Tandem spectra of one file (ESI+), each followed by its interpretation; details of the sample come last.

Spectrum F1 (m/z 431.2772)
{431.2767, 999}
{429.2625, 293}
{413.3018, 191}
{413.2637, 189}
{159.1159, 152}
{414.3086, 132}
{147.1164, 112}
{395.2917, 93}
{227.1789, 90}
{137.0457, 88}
Best ion formula, uncertain: C24H40NaO5+. Elutes at 5.5 min.

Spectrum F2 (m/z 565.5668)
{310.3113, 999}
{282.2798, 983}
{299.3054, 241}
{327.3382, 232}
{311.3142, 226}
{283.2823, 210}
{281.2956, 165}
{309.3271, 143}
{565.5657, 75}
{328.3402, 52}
[M+H]+ of C36H72N2O2; probably N-[2-(hexadecanoylamino)ethyl]octadecanamide, CCCCCCCCCCCCCCCCCC(=O)NCCNC(=O)CCCCCCCCCCCCCCC or a near isomer. Likely class: Fatty Acyls. Elutes at 9.9 min.
Structure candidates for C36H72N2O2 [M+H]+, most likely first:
0.73 N-[2-(hexadecanoylamino)ethyl]octadecanamide, CCCCCCCCCCCCCCCCCC(=O)NCCNC(=O)CCCCCCCCCCCCCCC
0.27 not listed
Peaks:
565.5657 = C36H73N2O2+ precursor
327.3382 = C20H43N2O+
310.3113 = C20H40NO+
309.3271 = C20H41N2+
299.3054 = C18H39N2O+
282.2798 = C18H36NO+
281.2956 = C18H37N2+

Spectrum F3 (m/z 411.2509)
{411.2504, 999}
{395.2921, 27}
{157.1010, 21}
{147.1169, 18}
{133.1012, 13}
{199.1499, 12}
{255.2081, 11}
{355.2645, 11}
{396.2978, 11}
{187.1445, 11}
Best ion formula, uncertain: C24H36NaO4+. Elutes at 5.8 min.
Structure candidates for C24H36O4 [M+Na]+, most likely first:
0.10 C=CC1(C)CCC2C(=CCC3C(C)(COC(C)=O)CC(OC(C)=O)CC23C)C1
0.03 C=CC1(C)C=C2CCC3C(C)(COC(C)=O)CCCC3(C)C2C(OC(C)=O)C1 (in silico)
0.87 not listed
Peaks:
411.2504 = C24H36NaO4+ precursor
157.1010 = C12H13+
147.1169 = C11H15+
133.1012 = C10H13+

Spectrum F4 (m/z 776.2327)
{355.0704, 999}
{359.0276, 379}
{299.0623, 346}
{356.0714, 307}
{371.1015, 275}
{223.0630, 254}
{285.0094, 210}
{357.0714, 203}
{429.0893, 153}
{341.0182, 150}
Likely siloxane background ion. Elutes at 10.0 min.

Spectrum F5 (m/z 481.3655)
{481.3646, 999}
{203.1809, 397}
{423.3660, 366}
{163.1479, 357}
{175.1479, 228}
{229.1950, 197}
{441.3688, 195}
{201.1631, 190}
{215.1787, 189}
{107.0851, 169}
C30H50NaO3+; most likely C30H50O3 as [M+Na]+. No structure assigned. Elutes at 7.4 min.
Peaks:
481.3646 = C30H50NaO3+ precursor
229.1950 = C17H25+
215.1787 = C16H23+
201.1631 = C15H21+
175.1479 = C13H19+
163.1479 = C12H19+
107.0851 = C8H11+

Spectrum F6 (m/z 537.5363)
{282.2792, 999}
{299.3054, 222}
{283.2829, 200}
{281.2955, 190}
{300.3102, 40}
[M+H]+ of C34H68N2O2; a weak lead is N-[2-(hexadecanoylamino)ethyl]hexadecanamide, CCCCCCCCCCCCCCCC(=O)NCCNC(=O)CCCCCCCCCCCCCCC or something close to it. Likely class: Fatty Acyls. Elutes at 11.5 min.
Structure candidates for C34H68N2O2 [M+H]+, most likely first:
0.68 N-[2-(hexadecanoylamino)ethyl]hexadecanamide, CCCCCCCCCCCCCCCC(=O)NCCNC(=O)CCCCCCCCCCCCCCC
0.32 not listed
Peaks:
299.3054 = C18H39N2O+
282.2792 = C18H36NO+
281.2955 = C18H37N2+

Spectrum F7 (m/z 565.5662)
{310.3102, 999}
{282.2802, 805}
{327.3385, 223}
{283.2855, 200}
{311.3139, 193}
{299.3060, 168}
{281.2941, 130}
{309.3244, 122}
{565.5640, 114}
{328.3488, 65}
[M+H]+ of C36H72N2O2; probably N-[2-(hexadecanoylamino)ethyl]octadecanamide, CCCCCCCCCCCCCCCCCC(=O)NCCNC(=O)CCCCCCCCCCCCCCC or a near isomer. Likely class: Fatty Acyls. Elutes at 10.6 min.
Structure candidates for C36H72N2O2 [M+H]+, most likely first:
0.73 N-[2-(hexadecanoylamino)ethyl]octadecanamide, CCCCCCCCCCCCCCCCCC(=O)NCCNC(=O)CCCCCCCCCCCCCCC
0.27 not listed
Peaks:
565.5640 = C36H73N2O2+ precursor
310.3102 = C20H40NO+
299.3060 = C18H39N2O+
282.2802 = C18H36NO+

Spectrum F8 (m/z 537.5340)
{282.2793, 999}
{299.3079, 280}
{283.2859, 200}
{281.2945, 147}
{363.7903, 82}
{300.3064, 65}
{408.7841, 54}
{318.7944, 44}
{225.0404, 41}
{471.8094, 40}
[M+H]+ of C34H68N2O2; a weak lead is N-[2-(hexadecanoylamino)ethyl]hexadecanamide, CCCCCCCCCCCCCCCC(=O)NCCNC(=O)CCCCCCCCCCCCCCC or something close to it. Likely class: Fatty Acyls. Elutes at 10.1 min.
Structure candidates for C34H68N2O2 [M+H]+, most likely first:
0.64 N-[2-(hexadecanoylamino)ethyl]hexadecanamide, CCCCCCCCCCCCCCCC(=O)NCCNC(=O)CCCCCCCCCCCCCCC
0.36 not listed
Peaks:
282.2793 = C18H36NO+
281.2945 = C18H37N2+

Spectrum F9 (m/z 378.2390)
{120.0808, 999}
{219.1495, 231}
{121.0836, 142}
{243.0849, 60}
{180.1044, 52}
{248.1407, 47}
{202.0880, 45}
C20H32N3O4+; most likely C20H31N3O4 as [M+H]+. No structure assigned. Elutes at 3.6 min.
Structure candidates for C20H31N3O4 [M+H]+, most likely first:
0.08 Phe-Val-Ile, CCC(C)C(NC(=O)C(NC(=O)C(N)Cc1ccccc1)C(C)C)C(=O)O
0.05 Phe-Val-Leu, CC(C)CC(NC(=O)C(NC(=O)C(N)Cc1ccccc1)C(C)C)C(=O)O
0.03 Phe-Ile-Val, CCC(C)C(NC(=O)C(N)Cc1ccccc1)C(=O)NC(C(=O)O)C(C)C
0.84 not listed
Peaks:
219.1495 = C13H19N2O+
120.0808 = C8H10N+

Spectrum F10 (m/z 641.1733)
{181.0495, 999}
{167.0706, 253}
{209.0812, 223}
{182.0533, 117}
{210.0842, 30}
Best ion formula, uncertain: C28H33O17+. Elutes at 3.7 min.
Peaks:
209.0812 = C11H13O4+
181.0495 = C9H9O4+
167.0706 = C9H11O3+

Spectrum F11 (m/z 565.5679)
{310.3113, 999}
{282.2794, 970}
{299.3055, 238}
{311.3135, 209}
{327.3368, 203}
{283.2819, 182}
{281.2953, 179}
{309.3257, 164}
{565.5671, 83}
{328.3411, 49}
[M+H]+ of C36H72N2O2; probably N-[2-(hexadecanoylamino)ethyl]octadecanamide, CCCCCCCCCCCCCCCCCC(=O)NCCNC(=O)CCCCCCCCCCCCCCC or a near isomer. Likely class: Fatty Acyls. Elutes at 9.9 min.
Structure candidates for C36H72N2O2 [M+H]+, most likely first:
0.73 N-[2-(hexadecanoylamino)ethyl]octadecanamide, CCCCCCCCCCCCCCCCCC(=O)NCCNC(=O)CCCCCCCCCCCCCCC
0.27 not listed
Peaks:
565.5671 = C36H73N2O2+ precursor
327.3368 = C20H43N2O+
310.3113 = C20H40NO+
309.3257 = C20H41N2+
299.3055 = C18H39N2O+
282.2794 = C18H36NO+
281.2953 = C18H37N2+

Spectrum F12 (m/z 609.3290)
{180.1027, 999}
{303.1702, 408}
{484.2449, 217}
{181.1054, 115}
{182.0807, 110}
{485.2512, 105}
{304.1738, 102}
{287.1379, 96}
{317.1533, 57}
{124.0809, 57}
C33H45N4O7+; most likely C33H44N4O7 as [M+H]+. No structure assigned. Likely class: Tetrapyrroles and derivatives. Elutes at 4.6 min.
Structure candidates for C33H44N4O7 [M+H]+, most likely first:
0.30 CCC1=C(C)C(Cc2[nH]c(Cc3[nH]c(CC4NC(=O)C(C)=C4CCO)c(C)c3CCC(=O)O)c(CCC(=O)O)c2C)NC1=O
0.04 CC=C1C(=O)NC(Cc2[nH]c(Cc3[nH]c(=CC4NC(=O)C(C)C4CC)c(=CO)c3CCC(=O)O)c(CCC(=O)O)c2C)C1C
0.04 CCC1C(=O)NC(Cc2[nH]c(Cc3[nH]c(C=C4NC(=O)C(C)C4CC)c(C)c3CCC(=O)O)c(CCC(=O)O)c2C)C1=CO
0.62 not listed
Peaks:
484.2449 = C26H34N3O6+
317.1533 = C22H21O2+
303.1702 = C17H23N2O3+
182.0807 = C9H12NO3+
180.1027 = C10H14NO2+

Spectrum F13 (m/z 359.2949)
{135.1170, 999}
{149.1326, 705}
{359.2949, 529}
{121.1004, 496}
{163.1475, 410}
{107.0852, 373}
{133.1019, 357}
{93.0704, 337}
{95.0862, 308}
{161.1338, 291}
[M+H-H2O]+ of C24H40O3; a weak lead is Lithocholic acid, CC(CCC(=O)O)C1CCC2C3CCC4CC(O)CCC4(C)C3CCC12C or something close to it. Likely class: Steroids and steroid derivatives. Elutes at 7.0 min.
Structure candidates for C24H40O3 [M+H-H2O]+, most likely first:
0.47 Lithocholic acid, CC(CCC(=O)O)C1CCC2C3CCC4CC(O)CCC4(C)C3CCC12C
0.04 CC(CCC(=O)O)C1CCC2C3CCC4CCCC(O)C4(C)C3CCC12C
0.03 CC(CCC1CCC2C3CCC4CC(O)CCC4(C)C3CCC12C)C(=O)O
0.46 not listed
Peaks:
359.2949 = C24H39O2+ precursor
163.1475 = C12H19+
149.1326 = C11H17+
135.1170 = C10H15+
133.1019 = C10H13+
121.1004 = C9H13+
107.0852 = C8H11+
95.0862 = C7H11+
93.0704 = C7H9+

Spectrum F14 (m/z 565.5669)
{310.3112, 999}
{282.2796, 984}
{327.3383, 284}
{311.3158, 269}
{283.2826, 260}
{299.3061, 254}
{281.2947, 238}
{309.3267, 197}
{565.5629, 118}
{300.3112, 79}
[M+H]+ of C36H72N2O2; probably N-[2-(hexadecanoylamino)ethyl]octadecanamide, CCCCCCCCCCCCCCCCCC(=O)NCCNC(=O)CCCCCCCCCCCCCCC or a near isomer. Likely class: Fatty Acyls. Elutes at 9.8 min.
Structure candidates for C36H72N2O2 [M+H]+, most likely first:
0.73 N-[2-(hexadecanoylamino)ethyl]octadecanamide, CCCCCCCCCCCCCCCCCC(=O)NCCNC(=O)CCCCCCCCCCCCCCC
0.27 not listed
Peaks:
565.5629 = C36H73N2O2+ precursor
327.3383 = C20H43N2O+
310.3112 = C20H40NO+
309.3267 = C20H41N2+
299.3061 = C18H39N2O+
282.2796 = C18H36NO+
281.2947 = C18H37N2+

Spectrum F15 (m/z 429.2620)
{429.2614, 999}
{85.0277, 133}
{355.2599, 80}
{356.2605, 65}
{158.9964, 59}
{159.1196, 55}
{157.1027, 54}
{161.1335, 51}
[M+Na]+ of C24H38O5; a weak lead is 3-Dehydrocholic acid, CC(CCC(=O)O)C1CCC2C3C(O)CC4CC(=O)CCC4(C)C3CC(O)C12C or something close to it. A better scan would help confirm this. Elutes at 5.2 min.
Structure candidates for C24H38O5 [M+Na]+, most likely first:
0.32 3-Dehydrocholic acid, CC(CCC(=O)O)C1CCC2C3C(O)CC4CC(=O)CCC4(C)C3CC(O)C12C
0.03 CC(CCC(=O)O)C1CCC2C3CCC4CC(O)CC(=O)C4(C)C3CC(O)C12C
0.03 CC(CCC(=O)O)C1CC(O)C2=C3CCC4CC(O)CCC4(C)C3CC(O)C21C
0.62 not listed
Peaks:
429.2614 = C24H38NaO5+ precursor
355.2599 = C22H36NaO2+ loss of C2H2O3
161.1335 = C12H17+
85.0277 = C4H5O2+

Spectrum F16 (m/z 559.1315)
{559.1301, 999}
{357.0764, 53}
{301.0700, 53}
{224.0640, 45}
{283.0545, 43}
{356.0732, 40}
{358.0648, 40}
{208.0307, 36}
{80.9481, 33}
Likely siloxane background ion. A better scan would help confirm this. Elutes at 8.5 min.

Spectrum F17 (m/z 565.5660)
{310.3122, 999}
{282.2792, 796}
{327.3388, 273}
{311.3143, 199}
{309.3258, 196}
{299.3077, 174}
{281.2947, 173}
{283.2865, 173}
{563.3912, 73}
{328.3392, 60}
Best ion formula, uncertain: C36H73N2O2+. This spectrum alone may not be enough to confirm it. Elutes at 9.8 min.

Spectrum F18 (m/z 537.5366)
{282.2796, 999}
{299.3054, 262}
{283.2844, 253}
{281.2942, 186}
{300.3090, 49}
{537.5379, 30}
[M+H]+ of C34H68N2O2; a weak lead is N-[2-(hexadecanoylamino)ethyl]hexadecanamide, CCCCCCCCCCCCCCCC(=O)NCCNC(=O)CCCCCCCCCCCCCCC or something close to it. Likely class: Fatty Acyls. Elutes at 11.5 min.
Structure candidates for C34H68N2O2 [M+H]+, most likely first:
0.68 N-[2-(hexadecanoylamino)ethyl]hexadecanamide, CCCCCCCCCCCCCCCC(=O)NCCNC(=O)CCCCCCCCCCCCCCC
0.32 not listed
Peaks:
537.5379 = C34H69N2O2+ precursor
299.3054 = C18H39N2O+
282.2796 = C18H36NO+

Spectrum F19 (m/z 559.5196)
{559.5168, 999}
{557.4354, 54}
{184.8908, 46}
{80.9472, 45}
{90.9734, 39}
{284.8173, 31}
Likely inorganic or metal-containing ion. A better scan would help confirm this. Elutes at 11.4 min.

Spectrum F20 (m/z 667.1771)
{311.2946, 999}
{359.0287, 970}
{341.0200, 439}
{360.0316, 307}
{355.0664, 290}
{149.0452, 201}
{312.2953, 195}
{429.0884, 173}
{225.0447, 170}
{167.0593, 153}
Likely siloxane background ion. Elutes at 9.5 min.

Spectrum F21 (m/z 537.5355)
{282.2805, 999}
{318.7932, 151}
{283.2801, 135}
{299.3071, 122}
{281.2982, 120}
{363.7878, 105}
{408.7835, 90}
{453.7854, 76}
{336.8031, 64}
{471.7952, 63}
Ion formula C34H69N2O2+; adduct and structure open. Elutes at 10.7 min.

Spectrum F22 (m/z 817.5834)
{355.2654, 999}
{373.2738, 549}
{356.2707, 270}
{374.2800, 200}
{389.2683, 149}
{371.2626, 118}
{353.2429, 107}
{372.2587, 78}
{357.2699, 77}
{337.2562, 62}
Ion formula C48H81O10+; adduct and structure open. Elutes at 4.7 min.

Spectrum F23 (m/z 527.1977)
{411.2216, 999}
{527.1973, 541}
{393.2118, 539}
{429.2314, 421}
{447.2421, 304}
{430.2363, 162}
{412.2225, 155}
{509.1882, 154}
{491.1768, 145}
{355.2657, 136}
Losses from the precursor: H2O to 509.1882, 2 H2O to 491.1768, SO3 to 447.2421. Elutes at 4.9 min.

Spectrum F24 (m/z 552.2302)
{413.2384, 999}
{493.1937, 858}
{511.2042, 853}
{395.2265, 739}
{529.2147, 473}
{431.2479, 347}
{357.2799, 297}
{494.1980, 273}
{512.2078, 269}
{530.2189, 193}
Unassigned. Elutes at 5.3 min.

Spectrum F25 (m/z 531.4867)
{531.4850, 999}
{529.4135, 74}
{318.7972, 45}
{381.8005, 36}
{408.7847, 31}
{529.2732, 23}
Ion formula C32H64N2NaO2+; adduct and structure open. Another ion of the same compound would help confirm this. Elutes at 10.7 min.

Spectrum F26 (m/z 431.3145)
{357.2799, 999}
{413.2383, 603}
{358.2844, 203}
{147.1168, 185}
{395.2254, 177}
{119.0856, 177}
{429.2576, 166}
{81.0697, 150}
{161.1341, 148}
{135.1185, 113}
Best ion formula, uncertain: C27H43O4+. A better scan would help confirm this. Elutes at 5.7 min.

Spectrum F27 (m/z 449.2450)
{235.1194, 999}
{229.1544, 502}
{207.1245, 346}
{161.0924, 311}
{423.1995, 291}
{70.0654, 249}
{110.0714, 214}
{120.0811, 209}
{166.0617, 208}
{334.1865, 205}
Probably not a sample metabolite as such: magnesium adduct ion, MgC17H37N4O8+. Elutes at 3.6 min.

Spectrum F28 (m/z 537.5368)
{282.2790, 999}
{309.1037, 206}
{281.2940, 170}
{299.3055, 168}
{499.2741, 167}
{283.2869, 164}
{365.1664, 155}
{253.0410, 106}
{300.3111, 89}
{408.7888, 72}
[M+H]+ of C34H68N2O2; a weak lead is N-[2-(hexadecanoylamino)ethyl]hexadecanamide, CCCCCCCCCCCCCCCC(=O)NCCNC(=O)CCCCCCCCCCCCCCC or something close to it. Likely class: Fatty Acyls. Elutes at 9.8 min.
Structure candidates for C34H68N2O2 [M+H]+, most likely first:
0.61 N-[2-(hexadecanoylamino)ethyl]hexadecanamide, CCCCCCCCCCCCCCCC(=O)NCCNC(=O)CCCCCCCCCCCCCCC
0.39 not listed
Peaks:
299.3055 = C18H39N2O+
282.2790 = C18H36NO+

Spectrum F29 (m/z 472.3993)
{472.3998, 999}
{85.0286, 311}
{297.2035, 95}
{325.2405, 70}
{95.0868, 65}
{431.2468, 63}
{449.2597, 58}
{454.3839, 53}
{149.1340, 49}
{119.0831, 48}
Best ion formula, uncertain: C27H54NO5+. A better scan would help confirm this. Elutes at 6.0 min.

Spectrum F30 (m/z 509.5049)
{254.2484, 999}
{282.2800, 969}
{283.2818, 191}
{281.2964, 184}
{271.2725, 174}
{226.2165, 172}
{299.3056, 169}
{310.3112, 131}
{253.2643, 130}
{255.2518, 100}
[M+H]+ of C32H64N2O2; a weak lead is N-[2-(tetradecanoylamino)ethyl]hexadecanamide, CCCCCCCCCCCCCCCC(=O)NCCNC(=O)CCCCCCCCCCCCC or something close to it. Likely class: Fatty Acyls. Elutes at 10.7 min.
Structure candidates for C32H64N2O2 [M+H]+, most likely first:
0.50 N-[2-(tetradecanoylamino)ethyl]hexadecanamide, CCCCCCCCCCCCCCCC(=O)NCCNC(=O)CCCCCCCCCCCCC
0.50 not listed
Peaks:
310.3112 = C20H40NO+
299.3056 = C18H39N2O+
282.2800 = C18H36NO+
254.2484 = C16H32NO+
253.2643 = C16H33N2+
226.2165 = C14H28NO+

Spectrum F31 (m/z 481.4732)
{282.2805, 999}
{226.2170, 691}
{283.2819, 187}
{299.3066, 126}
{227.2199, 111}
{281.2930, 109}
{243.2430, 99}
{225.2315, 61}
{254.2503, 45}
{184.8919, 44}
C30H61N2O2+; most likely C30H60N2O2 as [M+H]+. No structure assigned. Elutes at 10.0 min.

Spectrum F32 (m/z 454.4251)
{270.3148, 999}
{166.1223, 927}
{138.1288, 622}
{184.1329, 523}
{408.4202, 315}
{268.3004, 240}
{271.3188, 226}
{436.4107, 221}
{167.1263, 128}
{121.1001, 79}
C28H56NO3+; most likely C28H55NO3 as [M+H]+. No structure assigned. Likely class: Fatty Acyls. A better scan would help confirm this. Elutes at 9.2 min.
Structure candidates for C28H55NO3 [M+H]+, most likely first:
0.34 6-(docosanoylamino)hexanoic acid, CCCCCCCCCCCCCCCCCCCCCC(=O)NCCCCCC(=O)O
0.10 10-(octadecylamino)-10-oxodecanoic acid, CCCCCCCCCCCCCCCCCCNC(=O)CCCCCCCCC(=O)O
0.56 not listed
Peaks:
408.4202 = C27H54NO+ loss of CH2O2
270.3148 = C18H40N+
268.3004 = C18H38N+
184.1329 = C10H18NO2+
166.1223 = C10H16NO+
138.1288 = C9H16N+

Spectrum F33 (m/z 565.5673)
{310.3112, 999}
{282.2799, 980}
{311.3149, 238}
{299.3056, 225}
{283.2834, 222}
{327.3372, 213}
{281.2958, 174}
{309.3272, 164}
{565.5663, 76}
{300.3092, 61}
[M+H]+ of C36H72N2O2; probably N-[2-(hexadecanoylamino)ethyl]octadecanamide, CCCCCCCCCCCCCCCCCC(=O)NCCNC(=O)CCCCCCCCCCCCCCC or a near isomer. Likely class: Fatty Acyls. Elutes at 10.0 min.
Structure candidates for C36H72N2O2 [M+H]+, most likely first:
0.73 N-[2-(hexadecanoylamino)ethyl]octadecanamide, CCCCCCCCCCCCCCCCCC(=O)NCCNC(=O)CCCCCCCCCCCCCCC
0.27 not listed
Peaks:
565.5663 = C36H73N2O2+ precursor
327.3372 = C20H43N2O+
310.3112 = C20H40NO+
309.3272 = C20H41N2+
299.3056 = C18H39N2O+
282.2799 = C18H36NO+
281.2958 = C18H37N2+

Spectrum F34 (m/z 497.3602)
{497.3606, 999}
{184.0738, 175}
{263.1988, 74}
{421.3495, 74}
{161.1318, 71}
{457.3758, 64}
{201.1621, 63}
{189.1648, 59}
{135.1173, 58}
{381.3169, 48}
Small ions: 135.1173 C10H15+. Elutes at 6.5 min.

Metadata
Source: Acinonyx jubatus
MS platform: maXis
Run details: health: healthy; material: feces
Dataset: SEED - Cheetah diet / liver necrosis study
